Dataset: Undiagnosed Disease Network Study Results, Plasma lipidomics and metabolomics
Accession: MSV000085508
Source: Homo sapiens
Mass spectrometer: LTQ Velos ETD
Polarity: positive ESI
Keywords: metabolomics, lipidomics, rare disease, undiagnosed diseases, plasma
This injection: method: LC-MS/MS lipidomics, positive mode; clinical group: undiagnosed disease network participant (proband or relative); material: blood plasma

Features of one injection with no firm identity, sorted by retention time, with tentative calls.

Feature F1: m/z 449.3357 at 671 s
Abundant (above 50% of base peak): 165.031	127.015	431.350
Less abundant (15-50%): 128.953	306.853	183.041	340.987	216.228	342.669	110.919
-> Ion formula probably C26H45N2O4+. This scan alone may not settle the call.

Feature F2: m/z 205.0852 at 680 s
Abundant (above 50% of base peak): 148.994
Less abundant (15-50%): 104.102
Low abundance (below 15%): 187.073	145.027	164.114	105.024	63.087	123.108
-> Ion formula probably C12H13O3+. This scan alone may not settle the call. Much of the strong signal is not assigned to this ion.

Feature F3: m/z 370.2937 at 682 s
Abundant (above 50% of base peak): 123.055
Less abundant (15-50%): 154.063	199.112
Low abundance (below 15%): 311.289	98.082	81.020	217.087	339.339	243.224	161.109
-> Ion formula probably C21H40NO4+. This scan alone may not settle the call.

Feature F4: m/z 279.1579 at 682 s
Abundant (above 50% of base peak): 149.023 [C8H5O3+]
Less abundant (15-50%): 95.085 [C7H11+]	109.101 [C8H13+]	123.116 [C9H15+]
Low abundance (below 15%): 137.132 [C10H17+]	209.153 [C13H21O2+]	261.221	173.132 [C13H17+]	151.148 [C11H19+]	195.137 [C12H19O2+]
-> Likely formula C16H22O4 ([M+H]+, ion C16H23O4+). Confidence 0.98.
Ranked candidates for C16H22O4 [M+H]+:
Dibutyl phthalate, CCCCOC(=O)c1ccccc1C(=O)OCCCC 30%
Diisobutyl phthalate, CC(C)COC(=O)c1ccccc1C(=O)OCC(C)C 10%
MEHP, CCCCC(CC)COC(=O)c1ccccc1C(=O)O 4%
something else 56%

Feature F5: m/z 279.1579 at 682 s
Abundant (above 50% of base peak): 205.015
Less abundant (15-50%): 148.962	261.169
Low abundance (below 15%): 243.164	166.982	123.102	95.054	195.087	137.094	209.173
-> Ion formula C16H23O4+; adduct and structure open. This scan alone may not settle the call. Much of the strong signal is not assigned to this ion.

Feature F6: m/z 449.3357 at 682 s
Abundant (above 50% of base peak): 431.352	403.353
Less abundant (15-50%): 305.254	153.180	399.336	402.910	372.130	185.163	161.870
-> Ion formula probably C26H45N2O4+. This scan alone may not settle the call.

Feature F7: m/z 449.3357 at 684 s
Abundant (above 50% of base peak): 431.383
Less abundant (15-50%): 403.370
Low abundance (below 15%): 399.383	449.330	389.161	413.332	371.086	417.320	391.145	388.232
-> Ion formula probably C26H45N2O4+. This scan alone may not settle the call. Much of the strong signal is not assigned to this ion.

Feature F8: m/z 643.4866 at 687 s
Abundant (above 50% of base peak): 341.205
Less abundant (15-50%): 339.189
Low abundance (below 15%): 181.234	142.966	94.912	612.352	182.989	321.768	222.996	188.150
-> Formula candidates: C35H67N2O8+ 0.20.

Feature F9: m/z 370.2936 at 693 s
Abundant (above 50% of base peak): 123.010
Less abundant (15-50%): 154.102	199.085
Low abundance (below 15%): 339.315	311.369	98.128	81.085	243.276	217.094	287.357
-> Ion formula probably C21H40NO4+. This scan alone may not settle the call. Much of the strong signal is not assigned to this ion.

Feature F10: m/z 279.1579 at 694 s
Abundant (above 50% of base peak): 149.023 [C8H5O3+]
Less abundant (15-50%): 95.085 [C7H11+]	123.117 [C9H15+]	109.101 [C8H13+]	137.132 [C10H17+]
Low abundance (below 15%): 173.132 [C13H17+]	151.148 [C11H19+]	209.153 [C13H21O2+]	261.220	195.137 [C12H19O2+]
-> Likely formula C16H22O4 ([M+H]+, ion C16H23O4+). This scan alone may not settle the call. Confidence 0.87.
Ranked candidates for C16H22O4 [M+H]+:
Dibutyl phthalate, CCCCOC(=O)c1ccccc1C(=O)OCCCC 7%
Diisobutyl phthalate, CC(C)COC(=O)c1ccccc1C(=O)OCC(C)C 4%
something else 89%

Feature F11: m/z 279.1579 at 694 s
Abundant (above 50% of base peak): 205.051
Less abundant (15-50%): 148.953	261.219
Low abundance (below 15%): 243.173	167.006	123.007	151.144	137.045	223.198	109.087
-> Ion formula C16H23O4+; adduct and structure open. This scan alone may not settle the call. Much of the strong signal is not assigned to this ion.

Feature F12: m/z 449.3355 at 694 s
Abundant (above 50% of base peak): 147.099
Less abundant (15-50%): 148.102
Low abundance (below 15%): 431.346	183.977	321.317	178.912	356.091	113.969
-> Ion formula probably C26H45N2O4+. This scan alone may not settle the call. Much of the strong signal is not assigned to this ion.

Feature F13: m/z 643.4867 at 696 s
Abundant (above 50% of base peak): 341.204	339.192 [C17H27N2O5+]	215.127 [C11H19O4+]	432.443
Less abundant (15-50%): 487.238	248.723	96.902
-> Ion formula probably C35H67N2O8+. Another ion of the same compound would help confirm this. Confidence 0.63.

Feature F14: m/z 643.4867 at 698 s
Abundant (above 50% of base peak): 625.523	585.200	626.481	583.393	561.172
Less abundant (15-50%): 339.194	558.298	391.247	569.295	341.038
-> Ion formula probably C38H68NaO6+.

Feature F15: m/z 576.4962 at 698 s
Abundant (above 50% of base peak): 149.023 [C8H5O3+]	193.049 [C10H9O4+]
Less abundant (15-50%): 279.230 [C18H31O2+]	95.085 [C7H11+]	559.470 [C36H63O4+]	533.108
Low abundance (below 15%): 137.132 [C10H17+]	109.101 [C8H13+]	385.090	558.556
-> Ion formula probably C36H66NO4+. Confidence 0.75.
Ranked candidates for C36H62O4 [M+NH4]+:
FAHFA 18:2/18:2, CCCCCC=CCC=CCCCCCCCC(=O)OC(C=CCC=CCCCCC)CCCCCCC(=O)O 6%
CCCCCC=CCC=CCCCCCCCC(=O)OC(CC=CCC=CCCCCCCCC(=O)O)CCC 4%
something else 90%
